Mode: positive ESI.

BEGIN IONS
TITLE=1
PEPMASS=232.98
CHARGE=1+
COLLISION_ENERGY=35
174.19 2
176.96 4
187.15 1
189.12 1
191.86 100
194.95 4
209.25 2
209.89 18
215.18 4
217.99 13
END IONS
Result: Reads as inorganic or metal-containing ion. A better scan would help confirm this. Retention time: 943 s.

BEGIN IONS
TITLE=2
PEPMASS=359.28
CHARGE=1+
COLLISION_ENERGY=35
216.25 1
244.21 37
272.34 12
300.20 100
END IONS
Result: Ion formula probably C21H35N4O+. A better scan would help confirm this. Retention time: 962 s.

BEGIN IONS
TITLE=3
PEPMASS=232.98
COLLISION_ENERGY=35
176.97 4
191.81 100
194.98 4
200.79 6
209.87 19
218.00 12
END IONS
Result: Reads as inorganic or metal-containing ion. A better scan would help confirm this. Retention time: 880 s.

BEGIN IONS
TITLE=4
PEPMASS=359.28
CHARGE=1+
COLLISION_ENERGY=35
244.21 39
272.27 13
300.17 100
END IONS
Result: Ion formula probably C21H35N4O+. A better scan would help confirm this. Retention time: 965 s.

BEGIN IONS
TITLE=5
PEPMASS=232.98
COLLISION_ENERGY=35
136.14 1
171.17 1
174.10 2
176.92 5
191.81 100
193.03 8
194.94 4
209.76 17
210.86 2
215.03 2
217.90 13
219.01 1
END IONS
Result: Reads as inorganic or metal-containing ion. Retention time: 874 s.

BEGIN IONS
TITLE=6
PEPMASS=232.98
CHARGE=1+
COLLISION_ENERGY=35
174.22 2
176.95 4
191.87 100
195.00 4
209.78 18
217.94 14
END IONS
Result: Reads as inorganic or metal-containing ion. Retention time: 873 s.

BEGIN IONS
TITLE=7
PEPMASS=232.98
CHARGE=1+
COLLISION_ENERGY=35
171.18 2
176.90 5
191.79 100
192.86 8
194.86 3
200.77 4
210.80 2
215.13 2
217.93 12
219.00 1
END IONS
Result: Reads as inorganic or metal-containing ion. Retention time: 877 s.

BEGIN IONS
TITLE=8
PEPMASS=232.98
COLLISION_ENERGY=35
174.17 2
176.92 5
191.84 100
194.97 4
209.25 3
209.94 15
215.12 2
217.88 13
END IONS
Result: Reads as inorganic or metal-containing ion. Retention time: 950 s.

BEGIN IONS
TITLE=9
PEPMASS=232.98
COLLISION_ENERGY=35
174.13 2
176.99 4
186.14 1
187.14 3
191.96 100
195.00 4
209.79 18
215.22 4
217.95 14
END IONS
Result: Reads as inorganic or metal-containing ion. Retention time: 940 s.

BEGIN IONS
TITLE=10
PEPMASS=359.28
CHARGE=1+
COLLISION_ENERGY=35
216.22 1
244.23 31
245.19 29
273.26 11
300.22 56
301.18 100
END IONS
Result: Ion formula probably C21H35N4O+. A better scan would help confirm this. Retention time: 959 s.

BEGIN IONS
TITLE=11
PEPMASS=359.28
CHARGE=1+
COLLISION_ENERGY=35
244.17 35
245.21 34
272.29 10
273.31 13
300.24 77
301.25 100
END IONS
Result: Ion formula probably C21H35N4O+. A better scan would help confirm this. Retention time: 964 s.

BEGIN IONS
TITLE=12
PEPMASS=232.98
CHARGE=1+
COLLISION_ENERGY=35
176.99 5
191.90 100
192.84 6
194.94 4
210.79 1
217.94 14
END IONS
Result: Reads as inorganic or metal-containing ion. Retention time: 867 s.

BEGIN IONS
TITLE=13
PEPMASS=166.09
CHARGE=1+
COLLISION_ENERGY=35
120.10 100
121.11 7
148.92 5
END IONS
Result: Ion formula probably C9H12NO2+. A better scan would help confirm this. Retention time: 899 s.

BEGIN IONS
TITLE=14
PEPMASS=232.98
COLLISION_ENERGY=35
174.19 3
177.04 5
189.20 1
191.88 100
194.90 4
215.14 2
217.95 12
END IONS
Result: Reads as inorganic or metal-containing ion. Retention time: 948 s.

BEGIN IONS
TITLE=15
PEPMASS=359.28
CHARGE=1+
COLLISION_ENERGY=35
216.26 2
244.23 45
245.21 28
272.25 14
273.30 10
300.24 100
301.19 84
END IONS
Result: Ion formula probably C21H35N4O+. A better scan would help confirm this. Retention time: 957 s.

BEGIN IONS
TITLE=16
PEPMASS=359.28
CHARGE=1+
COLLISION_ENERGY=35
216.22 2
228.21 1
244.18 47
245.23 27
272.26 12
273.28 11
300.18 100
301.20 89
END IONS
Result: Ion formula probably C21H35N4O+. A better scan would help confirm this. Retention time: 962 s.
Chance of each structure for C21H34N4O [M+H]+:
  CC(=NN)C1(O)CCC2C3CCC4=CC(=NN)CCC4(C)C3CCC21C: 30%
  none of these: 70%

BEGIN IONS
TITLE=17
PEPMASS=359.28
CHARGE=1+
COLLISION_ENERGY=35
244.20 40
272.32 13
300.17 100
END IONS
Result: Ion formula probably C21H35N4O+. A better scan would help confirm this. Retention time: 963 s.

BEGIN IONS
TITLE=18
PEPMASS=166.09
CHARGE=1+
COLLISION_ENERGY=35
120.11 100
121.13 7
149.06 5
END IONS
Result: Ion formula probably C9H12NO2+. A better scan would help confirm this. Retention time: 895 s.

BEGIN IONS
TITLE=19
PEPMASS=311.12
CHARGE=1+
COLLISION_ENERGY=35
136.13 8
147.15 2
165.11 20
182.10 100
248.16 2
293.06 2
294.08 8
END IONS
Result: [M+H]+ of C14H18N2O6; probably Glutamyltyrosine, NC(CCC(=O)NC(Cc1ccc(O)cc1)C(=O)O)C(=O)O or a near isomer. A better scan would help confirm this. Retention time: 905 s.
Chance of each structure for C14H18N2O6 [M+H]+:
  Glutamyltyrosine, NC(CCC(=O)NC(Cc1ccc(O)cc1)C(=O)O)C(=O)O: 28%
  alpha-Glutamyl-Tyrosine, NC(CCC(=O)O)C(=O)NC(Cc1ccc(O)cc1)C(=O)O: 5%
  none of these: 67%

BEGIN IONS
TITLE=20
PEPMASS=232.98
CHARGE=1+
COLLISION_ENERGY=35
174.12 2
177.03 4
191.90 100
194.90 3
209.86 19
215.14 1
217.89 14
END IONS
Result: Reads as inorganic or metal-containing ion. Retention time: 883 s.

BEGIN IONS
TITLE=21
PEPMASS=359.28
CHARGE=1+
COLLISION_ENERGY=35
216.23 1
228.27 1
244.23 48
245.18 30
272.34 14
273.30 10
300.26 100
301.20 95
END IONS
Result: Ion formula probably C21H35N4O+. A better scan would help confirm this. Retention time: 960 s.

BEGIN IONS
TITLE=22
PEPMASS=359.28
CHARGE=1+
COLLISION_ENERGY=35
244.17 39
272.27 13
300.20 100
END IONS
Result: Ion formula probably C21H35N4O+. A better scan would help confirm this. Retention time: 958 s.

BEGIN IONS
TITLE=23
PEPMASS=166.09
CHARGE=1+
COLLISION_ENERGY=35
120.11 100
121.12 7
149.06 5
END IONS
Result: Ion formula probably C9H12NO2+. A better scan would help confirm this. Retention time: 901 s.

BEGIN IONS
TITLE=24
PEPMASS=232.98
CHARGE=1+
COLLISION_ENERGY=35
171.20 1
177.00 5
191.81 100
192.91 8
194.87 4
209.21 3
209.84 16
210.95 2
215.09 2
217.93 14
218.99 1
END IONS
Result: Reads as inorganic or metal-containing ion. A better scan would help confirm this. Retention time: 869 s.

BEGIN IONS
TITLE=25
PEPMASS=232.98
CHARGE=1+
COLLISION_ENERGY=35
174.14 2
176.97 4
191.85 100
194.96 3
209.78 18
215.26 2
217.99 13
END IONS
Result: Reads as inorganic or metal-containing ion. A better scan would help confirm this. Retention time: 945 s.

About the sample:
Listed for the study as a whole: Physcomitrium patens, blank sample
MS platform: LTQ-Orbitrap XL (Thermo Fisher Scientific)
This injection: tissue: gametophore; organism: Physcomitrium patens; treatment: 18O treatment
Dataset: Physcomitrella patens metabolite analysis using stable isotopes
